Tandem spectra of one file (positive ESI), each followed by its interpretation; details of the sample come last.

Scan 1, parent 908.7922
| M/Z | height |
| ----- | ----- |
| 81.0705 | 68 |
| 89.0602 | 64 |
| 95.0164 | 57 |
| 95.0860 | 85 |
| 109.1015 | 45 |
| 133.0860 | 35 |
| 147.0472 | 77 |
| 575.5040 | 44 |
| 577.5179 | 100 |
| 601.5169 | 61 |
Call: Best ion formula, uncertain: C55H106NO8+. Estimated probability 0.54. Retention 7.3 min.
Assigned peaks: 577.5179 C37H69O4+; 575.5040 C37H67O4+; 109.1015 C8H13+; 95.0860 C7H11+; 81.0705 C6H9+

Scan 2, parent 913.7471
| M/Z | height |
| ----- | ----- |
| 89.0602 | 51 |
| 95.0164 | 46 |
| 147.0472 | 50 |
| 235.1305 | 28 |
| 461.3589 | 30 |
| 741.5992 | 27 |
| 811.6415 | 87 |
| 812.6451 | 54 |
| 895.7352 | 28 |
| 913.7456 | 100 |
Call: C55H102NaO8+; most likely C55H102O8 as [M+Na]+. No structure assigned. This scan alone may not settle the call. Estimated probability 0.73. Retention 7.3 min.
Assigned peaks: 913.7456 C55H102NaO8+ (precursor); 895.7352 C55H100NaO7+ (loss of H2O); 811.6415 C49H88NaO7+; 741.5992 C45H82NaO6+; 461.3589 C27H50NaO4+; 235.1305 C12H20NaO3+

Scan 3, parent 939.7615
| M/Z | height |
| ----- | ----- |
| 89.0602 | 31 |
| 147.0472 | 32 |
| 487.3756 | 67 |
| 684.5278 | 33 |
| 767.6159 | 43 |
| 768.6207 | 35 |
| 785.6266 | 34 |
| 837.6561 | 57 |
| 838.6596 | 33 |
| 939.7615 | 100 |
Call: C57H104NaO8+; most likely C57H104O8 as [M+Na]+. No structure assigned. This scan alone may not settle the call. Estimated probability 0.75. Retention 7.3 min.
Assigned peaks: 939.7615 C57H104NaO8+ (precursor); 837.6561 C51H90NaO7+; 767.6159 C47H84NaO6+; 684.5278 C41H73NaO6+•; 487.3756 C29H52NaO4+

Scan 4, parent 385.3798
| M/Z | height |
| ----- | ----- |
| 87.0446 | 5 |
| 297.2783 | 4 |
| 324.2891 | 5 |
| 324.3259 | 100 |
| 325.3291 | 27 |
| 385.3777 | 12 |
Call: C23H49N2O2+; most likely C23H48N2O2 as [M+H]+. No structure assigned. Estimated probability 0.72. Retention 7.3 min.
Ranked candidates for C23H48N2O2 [M+H]+: N,N-dimethyl-3-(octadecanoylamino)propan-1-amine oxide, CCCCCCCCCCCCCCCCCC(=O)NCCC[N+](C)(C)[O-]: 0.49; not listed: 0.51
Assigned peaks: 385.3777 C23H49N2O2+ (precursor); 324.3259 C21H42NO+ (loss of C2H7NO); 297.2783 C19H37O2+ (loss of C4H12N2); 87.0446 C4H7O2+

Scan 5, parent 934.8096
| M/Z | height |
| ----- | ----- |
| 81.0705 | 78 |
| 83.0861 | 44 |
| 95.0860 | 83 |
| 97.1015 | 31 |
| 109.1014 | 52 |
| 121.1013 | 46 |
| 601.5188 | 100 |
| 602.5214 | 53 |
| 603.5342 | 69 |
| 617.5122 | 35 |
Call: C57H108NO8+; most likely C57H104O8 as [M+NH4]+. No structure assigned. Estimated probability 0.79. Retention 7.4 min.
Assigned peaks: 617.5122 C39H69O5+; 603.5342 C39H71O4+; 601.5188 C39H69O4+; 121.1013 C9H13+; 109.1014 C8H13+; 97.1015 C7H13+; 95.0860 C7H11+; 83.0861 C6H11+; 81.0705 C6H9+

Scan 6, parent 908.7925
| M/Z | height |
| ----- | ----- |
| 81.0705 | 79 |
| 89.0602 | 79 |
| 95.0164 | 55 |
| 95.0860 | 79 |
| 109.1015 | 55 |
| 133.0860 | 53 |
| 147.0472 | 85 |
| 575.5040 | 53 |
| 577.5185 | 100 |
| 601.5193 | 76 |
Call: Best ion formula, uncertain: C55H106NO8+. Estimated probability 0.54. Retention 7.4 min.
Assigned peaks: 577.5185 C37H69O4+; 575.5040 C37H67O4+; 109.1015 C8H13+; 95.0860 C7H11+; 81.0705 C6H9+

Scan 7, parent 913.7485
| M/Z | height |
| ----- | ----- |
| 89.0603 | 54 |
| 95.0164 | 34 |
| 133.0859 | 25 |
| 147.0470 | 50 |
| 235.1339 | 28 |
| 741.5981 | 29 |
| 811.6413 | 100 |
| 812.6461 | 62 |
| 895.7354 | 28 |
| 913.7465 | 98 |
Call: C55H102NaO8+; most likely C55H102O8 as [M+Na]+. No structure assigned. This scan alone may not settle the call. Estimated probability 0.73. Retention 7.4 min.
Assigned peaks: 913.7465 C55H102NaO8+ (precursor); 895.7354 C55H100NaO7+ (loss of H2O); 811.6413 C49H88NaO7+; 741.5981 C45H82NaO6+; 235.1339 C14H19O3+

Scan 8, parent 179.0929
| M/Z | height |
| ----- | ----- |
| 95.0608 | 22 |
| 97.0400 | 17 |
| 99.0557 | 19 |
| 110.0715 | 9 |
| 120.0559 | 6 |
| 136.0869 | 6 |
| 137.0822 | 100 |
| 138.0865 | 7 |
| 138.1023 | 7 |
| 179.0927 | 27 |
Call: C8H11N4O+; most likely C8H10N4O as [M+H]+. No structure assigned. Estimated probability 0.83. Retention 7.4 min.
Assigned peaks: 179.0927 C8H11N4O+ (precursor); 137.0822 C6H9N4+ (loss of C2H2O); 136.0869 C7H10N3+ (loss of HNCO); 120.0559 C6H6N3+ (loss of C2H5NO); 110.0715 C5H8N3+ (loss of C3H3NO); 99.0557 C4H7N2O+ (loss of C4H4N2); 97.0400 C4H5N2O+ (loss of C4H6N2); 95.0608 C5H7N2+ (loss of C3H4N2O)

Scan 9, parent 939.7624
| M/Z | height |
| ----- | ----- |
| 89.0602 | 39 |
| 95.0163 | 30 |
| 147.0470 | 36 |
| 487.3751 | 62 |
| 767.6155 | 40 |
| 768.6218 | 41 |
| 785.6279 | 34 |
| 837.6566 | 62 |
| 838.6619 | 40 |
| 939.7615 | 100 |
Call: C57H104NaO8+; most likely C57H104O8 as [M+Na]+. No structure assigned. This scan alone may not settle the call. Estimated probability 0.75. Retention 7.4 min.
Assigned peaks: 939.7615 C57H104NaO8+ (precursor); 837.6566 C51H90NaO7+; 768.6218 C47H85NaO6+•; 767.6155 C47H84NaO6+; 487.3751 C29H52NaO4+

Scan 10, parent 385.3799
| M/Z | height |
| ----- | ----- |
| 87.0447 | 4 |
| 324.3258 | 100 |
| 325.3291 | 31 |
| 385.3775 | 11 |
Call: C23H49N2O2+; most likely C23H48N2O2 as [M+H]+. No structure assigned. Estimated probability 0.72. Retention 7.4 min.
Ranked candidates for C23H48N2O2 [M+H]+: N,N-dimethyl-3-(octadecanoylamino)propan-1-amine oxide, CCCCCCCCCCCCCCCCCC(=O)NCCC[N+](C)(C)[O-]: 0.49; not listed: 0.51
Assigned peaks: 385.3775 C23H49N2O2+ (precursor); 324.3258 C21H42NO+ (loss of C2H7NO); 87.0447 C4H7O2+

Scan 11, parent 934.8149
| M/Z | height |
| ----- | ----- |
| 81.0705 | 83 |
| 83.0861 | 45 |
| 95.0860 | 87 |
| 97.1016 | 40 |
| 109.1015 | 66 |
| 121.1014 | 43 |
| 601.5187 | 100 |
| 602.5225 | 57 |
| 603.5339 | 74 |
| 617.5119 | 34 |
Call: By mass alone: 121.1014 C9H13+, 109.1015 C8H13+, 97.1016 C7H13+, 95.0860 C7H11+, 83.0861 C6H11+, 81.0705 C6H9+. Retention 7.5 min.

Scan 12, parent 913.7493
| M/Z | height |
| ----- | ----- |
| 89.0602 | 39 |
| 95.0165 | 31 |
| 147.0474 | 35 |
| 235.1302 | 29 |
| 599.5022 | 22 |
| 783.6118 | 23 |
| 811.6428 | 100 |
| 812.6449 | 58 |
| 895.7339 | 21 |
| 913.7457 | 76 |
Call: C55H102NaO8+; most likely C55H102O8 as [M+Na]+. No structure assigned. This scan alone may not settle the call. Estimated probability 0.73. Retention 7.5 min.
Assigned peaks: 913.7457 C55H102NaO8+ (precursor); 895.7339 C55H100NaO7+ (loss of H2O); 811.6428 C49H88NaO7+; 783.6118 C47H84NaO7+; 235.1302 C12H20NaO3+

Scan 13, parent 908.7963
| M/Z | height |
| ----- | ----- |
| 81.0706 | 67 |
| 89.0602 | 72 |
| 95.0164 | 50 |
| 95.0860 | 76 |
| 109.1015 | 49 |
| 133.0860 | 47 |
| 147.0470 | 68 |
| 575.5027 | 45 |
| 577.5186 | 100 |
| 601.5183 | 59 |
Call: By mass alone: 109.1015 C8H13+, 95.0860 C7H11+, 89.0602 C4H9O2+, 81.0706 C6H9+. Possible markers: 89.0602 (polyethylene glycol unit). Retention 7.5 min.

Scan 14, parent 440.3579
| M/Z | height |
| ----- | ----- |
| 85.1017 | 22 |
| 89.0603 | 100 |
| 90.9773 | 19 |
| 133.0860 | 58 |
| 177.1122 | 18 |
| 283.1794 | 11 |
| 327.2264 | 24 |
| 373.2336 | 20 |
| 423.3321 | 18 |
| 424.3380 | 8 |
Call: C22H50NO7+; most likely C22H46O7 as [M+NH4]+. No structure assigned. Class: Organooxygen compounds. Estimated probability 0.86. Retention 7.5 min.
Ranked candidates for C22H46O7 [M+NH4]+: CCCCCCCCCCOCCOCCOCCOCCOCCOCCO: 0.32; CC(C)CCCCCCCOCCOCCOCCOCCOCCOCCO: 0.04; not listed: 0.64
Assigned peaks: 423.3321 C22H47O7+ (loss of NH3); 89.0603 C4H9O2+; 85.1017 C6H13+

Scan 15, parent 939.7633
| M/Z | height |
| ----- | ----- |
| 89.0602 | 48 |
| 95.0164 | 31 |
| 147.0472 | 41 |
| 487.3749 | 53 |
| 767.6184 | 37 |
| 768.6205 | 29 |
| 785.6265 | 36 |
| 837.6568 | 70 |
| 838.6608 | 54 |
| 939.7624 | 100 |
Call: C57H104NaO8+; most likely C57H104O8 as [M+Na]+. No structure assigned. This scan alone may not settle the call. Estimated probability 0.75. Retention 7.5 min.
Assigned peaks: 939.7624 C57H104NaO8+ (precursor); 837.6568 C51H90NaO7+; 767.6184 C47H84NaO6+; 487.3749 C29H52NaO4+

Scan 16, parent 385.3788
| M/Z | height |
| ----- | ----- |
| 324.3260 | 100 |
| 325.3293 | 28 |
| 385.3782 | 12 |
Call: C23H49N2O2+; most likely C23H48N2O2 as [M+H]+. No structure assigned. Estimated probability 0.72. Retention 7.5 min.
Ranked candidates for C23H48N2O2 [M+H]+: N,N-dimethyl-3-(octadecanoylamino)propan-1-amine oxide, CCCCCCCCCCCCCCCCCC(=O)NCCC[N+](C)(C)[O-]: 0.49; not listed: 0.51
Assigned peaks: 385.3782 C23H49N2O2+ (precursor); 324.3260 C21H42NO+ (loss of C2H7NO)

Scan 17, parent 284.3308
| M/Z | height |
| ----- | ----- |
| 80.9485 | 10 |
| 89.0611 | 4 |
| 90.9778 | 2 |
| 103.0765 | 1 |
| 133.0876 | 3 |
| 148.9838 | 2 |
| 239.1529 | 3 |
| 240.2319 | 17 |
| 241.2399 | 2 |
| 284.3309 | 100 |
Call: Reads as inorganic or metal-containing ion. This scan alone may not settle the call. Estimated probability 0.78. Retention 7.6 min.

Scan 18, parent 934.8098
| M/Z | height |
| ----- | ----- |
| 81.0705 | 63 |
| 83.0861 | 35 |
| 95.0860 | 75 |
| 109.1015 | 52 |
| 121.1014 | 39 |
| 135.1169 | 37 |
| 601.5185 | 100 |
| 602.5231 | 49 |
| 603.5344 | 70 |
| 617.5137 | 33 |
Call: C57H108NO8+; most likely C57H104O8 as [M+NH4]+. No structure assigned. Estimated probability 0.79. Retention 7.6 min.
Assigned peaks: 617.5137 C39H69O5+; 603.5344 C39H71O4+; 601.5185 C39H69O4+; 135.1169 C10H15+; 121.1014 C9H13+; 109.1015 C8H13+; 95.0860 C7H11+; 83.0861 C6H11+; 81.0705 C6H9+

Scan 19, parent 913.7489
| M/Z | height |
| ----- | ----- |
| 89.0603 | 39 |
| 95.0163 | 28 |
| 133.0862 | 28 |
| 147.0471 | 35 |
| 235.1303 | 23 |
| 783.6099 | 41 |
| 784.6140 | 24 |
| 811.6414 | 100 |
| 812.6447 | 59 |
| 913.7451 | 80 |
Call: Best ion formula, uncertain: C55H102NaO8+. This scan alone may not settle the call. Retention 7.6 min.

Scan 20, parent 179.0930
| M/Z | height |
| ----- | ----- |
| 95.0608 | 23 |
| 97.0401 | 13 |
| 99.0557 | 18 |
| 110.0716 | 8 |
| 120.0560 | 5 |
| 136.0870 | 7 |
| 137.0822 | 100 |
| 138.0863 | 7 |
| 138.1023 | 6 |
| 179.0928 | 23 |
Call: C8H11N4O+; most likely C8H10N4O as [M+H]+. No structure assigned. Estimated probability 0.83. Retention 7.6 min.
Assigned peaks: 179.0928 C8H11N4O+ (precursor); 137.0822 C6H9N4+ (loss of C2H2O); 136.0870 C7H10N3+ (loss of HNCO); 120.0560 C6H6N3+ (loss of C2H5NO); 110.0716 C5H8N3+ (loss of C3H3NO); 99.0557 C4H7N2O+ (loss of C4H4N2); 97.0401 C4H5N2O+ (loss of C4H6N2); 95.0608 C5H7N2+ (loss of C3H4N2O)

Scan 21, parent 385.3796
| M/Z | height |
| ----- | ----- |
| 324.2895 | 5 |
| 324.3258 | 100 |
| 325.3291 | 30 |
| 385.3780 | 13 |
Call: Candidate ion formulas, none certain: C23H49N2O2+, score 0.23. Retention 7.7 min.

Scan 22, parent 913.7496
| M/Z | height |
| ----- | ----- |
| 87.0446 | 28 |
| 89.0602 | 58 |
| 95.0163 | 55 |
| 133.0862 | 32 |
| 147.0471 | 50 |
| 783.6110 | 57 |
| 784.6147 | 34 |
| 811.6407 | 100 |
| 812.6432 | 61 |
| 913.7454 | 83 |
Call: C55H102NaO8+; most likely C55H102O8 as [M+Na]+. No structure assigned. This scan alone may not settle the call. Estimated probability 0.73. Retention 7.7 min.
Assigned peaks: 913.7454 C55H102NaO8+ (precursor); 811.6407 C49H88NaO7+; 783.6110 C47H84NaO7+; 87.0446 C4H7O2+

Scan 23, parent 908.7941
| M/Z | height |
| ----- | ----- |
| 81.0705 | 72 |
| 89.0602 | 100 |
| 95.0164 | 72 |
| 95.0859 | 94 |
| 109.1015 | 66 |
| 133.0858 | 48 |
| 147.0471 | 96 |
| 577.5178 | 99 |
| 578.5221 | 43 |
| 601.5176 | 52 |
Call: Best ion formula, uncertain: C55H106NO8+. Retention 7.7 min.

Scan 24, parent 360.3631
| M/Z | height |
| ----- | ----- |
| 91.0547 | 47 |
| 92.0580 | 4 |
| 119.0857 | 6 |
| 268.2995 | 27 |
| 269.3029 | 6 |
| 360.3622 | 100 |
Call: [M]+ of C25H46N; probably Cetalkonium, CCCCCCCCCCCCCCCC[N+](C)(C)Cc1ccccc1 or a near isomer. Class: Benzene and substituted derivatives. Estimated probability 0.79. Retention 7.8 min.
Ranked candidates for C25H46N [M]+: Cetalkonium, CCCCCCCCCCCCCCCC[N+](C)(C)Cc1ccccc1: 0.79; not listed: 0.21
Assigned peaks: 360.3622 C25H46N+ (precursor); 268.2995 C18H38N+ (loss of C7H8); 119.0857 C9H11+; 91.0547 C7H7+

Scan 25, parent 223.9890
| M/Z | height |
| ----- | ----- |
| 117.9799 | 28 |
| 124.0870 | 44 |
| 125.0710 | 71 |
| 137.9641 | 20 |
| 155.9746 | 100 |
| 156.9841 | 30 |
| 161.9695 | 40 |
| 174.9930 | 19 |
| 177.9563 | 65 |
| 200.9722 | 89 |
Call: Reads as inorganic or metal-containing ion. Estimated probability 0.80. Retention 7.8 min.

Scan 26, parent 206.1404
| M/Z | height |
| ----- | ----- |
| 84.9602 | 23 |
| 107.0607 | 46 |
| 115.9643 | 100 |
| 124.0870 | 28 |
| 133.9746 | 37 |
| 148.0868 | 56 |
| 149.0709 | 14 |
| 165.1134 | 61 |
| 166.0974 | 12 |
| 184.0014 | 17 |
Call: Best ion formula, uncertain: C10H16N5+. This scan alone may not settle the call. Retention 7.8 min.

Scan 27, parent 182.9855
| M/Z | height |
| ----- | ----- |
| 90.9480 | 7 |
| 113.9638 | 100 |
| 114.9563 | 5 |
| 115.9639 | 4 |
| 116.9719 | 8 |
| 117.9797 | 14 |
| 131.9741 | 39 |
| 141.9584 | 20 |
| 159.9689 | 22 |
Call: Reads as inorganic or metal-containing ion. Estimated probability 0.80. Retention 7.8 min.

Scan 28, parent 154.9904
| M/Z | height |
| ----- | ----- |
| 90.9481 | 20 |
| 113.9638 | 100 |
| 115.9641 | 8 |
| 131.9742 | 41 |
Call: Reads as inorganic or metal-containing ion. Estimated probability 0.80. Retention 7.9 min.

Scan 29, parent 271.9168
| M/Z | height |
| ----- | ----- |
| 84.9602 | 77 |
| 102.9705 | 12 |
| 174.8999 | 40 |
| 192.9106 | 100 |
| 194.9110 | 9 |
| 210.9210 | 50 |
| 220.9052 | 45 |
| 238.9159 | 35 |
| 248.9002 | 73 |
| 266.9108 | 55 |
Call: Reads as inorganic or metal-containing ion. Estimated probability 0.80. Retention 7.9 min.

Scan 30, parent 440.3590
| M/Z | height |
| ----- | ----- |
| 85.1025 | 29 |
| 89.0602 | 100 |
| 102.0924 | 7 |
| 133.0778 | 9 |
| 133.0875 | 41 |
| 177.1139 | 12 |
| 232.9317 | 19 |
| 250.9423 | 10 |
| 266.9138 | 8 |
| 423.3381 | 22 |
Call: Composition C22H50NO7+; not identified further. This scan alone may not settle the call. Retention 7.9 min.

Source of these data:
Source given for the study: environmental samples
Instrument: Q-Exactive
Preparation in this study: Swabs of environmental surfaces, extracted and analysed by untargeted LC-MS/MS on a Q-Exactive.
Material: environmental swab
Setting: human habitat
Data set: MS Human Habitat Group 2
